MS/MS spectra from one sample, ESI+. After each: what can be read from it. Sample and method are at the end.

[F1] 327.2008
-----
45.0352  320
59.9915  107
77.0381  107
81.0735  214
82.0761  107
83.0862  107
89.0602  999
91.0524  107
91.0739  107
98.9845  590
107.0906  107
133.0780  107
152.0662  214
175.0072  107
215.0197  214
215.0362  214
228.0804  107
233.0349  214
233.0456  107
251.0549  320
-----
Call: Tentatively heptaethylene glycol, OCCOCCOCCOCCOCCOCCOCCO or a related isomer (C14H30O8, [M+H]+). Much of the strong signal is not assigned to this ion. The spectrum may be mixed. Retention 0.7 min.

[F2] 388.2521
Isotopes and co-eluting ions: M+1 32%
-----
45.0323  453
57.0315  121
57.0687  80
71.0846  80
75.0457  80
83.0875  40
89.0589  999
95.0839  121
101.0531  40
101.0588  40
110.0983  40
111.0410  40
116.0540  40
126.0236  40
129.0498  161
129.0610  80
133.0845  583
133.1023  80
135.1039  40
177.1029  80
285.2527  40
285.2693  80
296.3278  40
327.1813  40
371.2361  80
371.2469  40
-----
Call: [M+NH4]+ of C16H34O9, probably Octaethylene glycol, OCCOCCOCCOCCOCCOCCOCCOCCO. This scan alone may not settle the call. Retention 0.7 min.
Possible structures for C16H34O9 [M+NH4]+ (probability): Octaethylene glycol, OCCOCCOCCOCCOCCOCCOCCOCCO: 81% | none of these: 19%
Peaks: 133.1023: C10H13+ | 133.0845: C6H13O3+ | 101.0588: C5H9O2+ | 95.0839: C7H11+ | 89.0589: C4H9O2+ | 71.0846: C5H11+ | 57.0687: C4H9+ | 45.0323: C2H5O+

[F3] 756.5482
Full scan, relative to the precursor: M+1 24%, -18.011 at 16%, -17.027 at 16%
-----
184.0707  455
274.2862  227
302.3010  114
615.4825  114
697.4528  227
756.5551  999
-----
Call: Composition C42H79NO8P+; not identified further. This scan alone may not settle the call. Retention 0.7 min.

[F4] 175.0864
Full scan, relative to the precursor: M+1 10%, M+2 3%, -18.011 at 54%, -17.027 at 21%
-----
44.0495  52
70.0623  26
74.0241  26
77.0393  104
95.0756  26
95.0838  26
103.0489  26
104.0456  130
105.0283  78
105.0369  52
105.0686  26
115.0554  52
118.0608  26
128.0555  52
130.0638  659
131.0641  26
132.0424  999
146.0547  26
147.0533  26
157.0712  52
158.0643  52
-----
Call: Composition C10H11N2O+; not identified further. This scan alone may not settle the call. Much of the strong signal is not assigned to this ion. Retention 0.7 min.

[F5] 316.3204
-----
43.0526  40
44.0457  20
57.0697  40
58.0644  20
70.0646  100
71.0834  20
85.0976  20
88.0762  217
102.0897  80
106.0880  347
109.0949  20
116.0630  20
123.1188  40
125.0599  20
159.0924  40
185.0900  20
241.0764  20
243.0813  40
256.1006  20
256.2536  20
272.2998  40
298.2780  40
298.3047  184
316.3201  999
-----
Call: Best ion formula, uncertain: C19H42NO2+. This scan alone may not settle the call. Retention 0.7 min.

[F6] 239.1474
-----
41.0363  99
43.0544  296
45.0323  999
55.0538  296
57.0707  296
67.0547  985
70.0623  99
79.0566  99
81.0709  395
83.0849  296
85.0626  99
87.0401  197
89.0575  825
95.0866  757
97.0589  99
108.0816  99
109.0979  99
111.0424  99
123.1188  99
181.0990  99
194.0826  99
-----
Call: Best ion formula, uncertain: C10H23O6+. Retention 0.7 min.
Possible structures for C10H22O6 [M+H]+ (probability): pentaethylene glycol, OCCOCCOCCOCCOCCO: 18% | none of these: 82%
Peaks: 111.0424: C6H7O2+ (C4H16O4 lost) | 95.0866: C7H11+ (C3H12O6 lost) | 83.0849: C6H11+ (C4H12O6 lost) | 81.0709: C6H9+ (C4H14O6 lost) | 67.0547: C5H7+ (C5H16O6 lost) | 57.0707: C4H9+ (C6H14O6 lost) | 55.0538: C4H7+ (C6H16O6 lost) | 45.0323: C2H5O+ (C8H18O5 lost) | 43.0544: C3H7+ (C7H16O6 lost)

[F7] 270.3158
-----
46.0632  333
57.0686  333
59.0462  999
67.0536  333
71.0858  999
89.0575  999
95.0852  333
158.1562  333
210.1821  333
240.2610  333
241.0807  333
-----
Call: Best ion formula, uncertain: C18H40N+. Much of the strong signal is not assigned to this ion. The spectrum may be mixed. Retention 0.7 min.

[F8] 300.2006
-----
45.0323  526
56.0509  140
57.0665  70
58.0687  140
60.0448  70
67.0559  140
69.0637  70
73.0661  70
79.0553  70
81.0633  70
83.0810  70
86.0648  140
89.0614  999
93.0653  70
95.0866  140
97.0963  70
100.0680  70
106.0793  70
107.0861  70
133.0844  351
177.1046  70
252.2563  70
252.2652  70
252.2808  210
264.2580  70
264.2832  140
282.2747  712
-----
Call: Best ion formula, uncertain: C12H30NO7+. This scan alone may not settle the call. Much of the strong signal is not assigned to this ion. Retention 0.7 min.

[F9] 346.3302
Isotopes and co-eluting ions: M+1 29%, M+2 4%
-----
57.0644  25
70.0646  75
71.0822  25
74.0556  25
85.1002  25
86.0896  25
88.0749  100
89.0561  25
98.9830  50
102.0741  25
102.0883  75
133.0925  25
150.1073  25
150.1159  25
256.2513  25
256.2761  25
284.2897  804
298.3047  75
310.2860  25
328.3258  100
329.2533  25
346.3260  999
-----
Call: By mass alone: 88.0749 C4H10NO+, 70.0646 C4H8N+. No formula scored well. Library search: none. Retention 0.7 min.

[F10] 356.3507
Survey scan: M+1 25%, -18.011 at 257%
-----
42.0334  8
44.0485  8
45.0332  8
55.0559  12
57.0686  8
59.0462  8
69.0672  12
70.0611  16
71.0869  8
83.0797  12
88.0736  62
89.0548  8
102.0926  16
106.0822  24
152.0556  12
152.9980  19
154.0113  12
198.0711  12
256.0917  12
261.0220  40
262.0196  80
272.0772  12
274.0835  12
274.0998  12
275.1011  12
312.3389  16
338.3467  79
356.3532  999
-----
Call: Composition C22H46NO2+; not identified further. This scan alone may not settle the call. Retention 0.7 min.

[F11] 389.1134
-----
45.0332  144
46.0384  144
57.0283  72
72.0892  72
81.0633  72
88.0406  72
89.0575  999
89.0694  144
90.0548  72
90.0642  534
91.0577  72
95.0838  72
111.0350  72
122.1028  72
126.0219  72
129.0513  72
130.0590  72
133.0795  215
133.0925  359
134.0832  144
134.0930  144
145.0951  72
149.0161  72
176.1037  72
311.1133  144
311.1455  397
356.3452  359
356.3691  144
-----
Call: Best ion formula, uncertain: C17H22N2NaO5S+. Another ion of the same compound would help confirm this. Retention 0.7 min.

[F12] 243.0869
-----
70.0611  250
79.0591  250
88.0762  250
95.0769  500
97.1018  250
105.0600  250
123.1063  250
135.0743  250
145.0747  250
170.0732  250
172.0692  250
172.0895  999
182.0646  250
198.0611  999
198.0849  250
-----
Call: By mass alone: 97.1018 C7H13+, 88.0762 C4H10NO+. No formula scored well. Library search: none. The spectrum may be mixed. Retention 0.7 min.

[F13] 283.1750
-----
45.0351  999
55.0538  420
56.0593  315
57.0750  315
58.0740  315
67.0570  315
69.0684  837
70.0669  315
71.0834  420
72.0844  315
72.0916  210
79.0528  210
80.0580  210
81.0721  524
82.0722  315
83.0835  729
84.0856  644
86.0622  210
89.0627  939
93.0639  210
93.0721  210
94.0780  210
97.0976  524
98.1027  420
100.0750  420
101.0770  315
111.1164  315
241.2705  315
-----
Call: By mass alone: 111.1164 C8H15+, 69.0684 C5H9+, 55.0538 C4H7+. No formula scored well. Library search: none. The spectrum may be mixed. Retention 0.7 min.

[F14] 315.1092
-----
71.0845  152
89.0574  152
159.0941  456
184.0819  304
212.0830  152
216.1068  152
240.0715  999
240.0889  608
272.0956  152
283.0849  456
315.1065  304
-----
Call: Precursor loses CH4O to 283.0849. By mass alone: 71.0845 C5H11+. No formula scored well. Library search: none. The spectrum may be mixed. Retention 0.7 min.

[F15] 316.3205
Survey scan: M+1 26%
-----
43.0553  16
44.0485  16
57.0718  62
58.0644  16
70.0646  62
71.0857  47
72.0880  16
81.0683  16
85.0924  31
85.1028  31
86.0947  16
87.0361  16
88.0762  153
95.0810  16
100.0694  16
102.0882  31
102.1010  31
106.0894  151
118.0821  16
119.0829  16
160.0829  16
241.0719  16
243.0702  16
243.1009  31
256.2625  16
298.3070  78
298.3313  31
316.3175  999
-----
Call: Best ion formula, uncertain: C19H42NO2+. This scan alone may not settle the call. Retention 0.7 min.

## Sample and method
Source: Homo sapiens
MS platform: ABI Sciex 6600 TripleTOF
This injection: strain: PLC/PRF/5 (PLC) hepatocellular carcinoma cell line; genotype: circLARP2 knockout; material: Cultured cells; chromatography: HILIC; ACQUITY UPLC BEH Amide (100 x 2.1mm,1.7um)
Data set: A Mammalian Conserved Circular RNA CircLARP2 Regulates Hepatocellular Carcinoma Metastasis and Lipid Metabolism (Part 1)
